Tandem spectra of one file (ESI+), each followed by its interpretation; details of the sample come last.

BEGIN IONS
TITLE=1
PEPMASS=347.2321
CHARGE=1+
81.070 4 C6H9+
95.086 9 C7H11+
125.096 5
141.091 9 C8H13O2+
149.071 10 C8H9N2O+
175.086 5 C10H11N2O+
189.112 9
192.066 9 C10H10NO3+
203.128 6
218.081 14 C12H12NO3+
221.092 13 C11H13N2O3+
287.211 6 C18H27N2O+ (C2H4O2 lost)
330.206 7 C20H28NO3+ (NH3 lost)
347.233 100 C20H31N2O3+ precursor
END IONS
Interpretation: Likely formula C20H30N2O3 ([M+H]+, ion C20H31N2O3+). This scan alone may not settle the call. tR 4.3 min.

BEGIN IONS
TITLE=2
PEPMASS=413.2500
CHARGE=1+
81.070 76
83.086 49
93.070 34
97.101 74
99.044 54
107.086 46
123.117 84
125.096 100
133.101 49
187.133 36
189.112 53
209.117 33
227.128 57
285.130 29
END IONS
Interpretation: By mass alone: 123.117 C9H15+, 107.086 C8H11+, 97.101 C7H13+, 93.070 C7H9+, 83.086 C6H11+, 81.070 C6H9+. Candidate ion formulas, none certain: C20H38NaO7+, score 0.12. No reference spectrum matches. tR 4.3 min.

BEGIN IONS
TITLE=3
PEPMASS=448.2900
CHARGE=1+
81.070 16 C6H9+
83.086 13 C6H11+
97.101 28 C7H13+
107.086 13 C8H11+
123.117 42 C9H15+
125.096 47
133.101 18
171.102 12 C9H15O3+
187.133 39 C10H19O3+
189.112 57 C9H17O4+
227.128 99 C12H19O4+
243.159 61 C13H23O4+
245.138 100 C12H21O5+
413.254 56 C22H37O7+ (H2O + NH3 lost)
END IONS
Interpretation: Best ion formula, uncertain: C22H42NO8+. tR 4.3 min.

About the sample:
Species: Homo sapiens
Mass spectrometer: Q Exactive
Method: C18 positive ESI, Q Exactive
Clinical group: healthy
Material: anal region
Extract: ethanol-water (9:1)
Data set: Amerindians UrbanizationGradient
Keywords: feces, urine, skin, urban
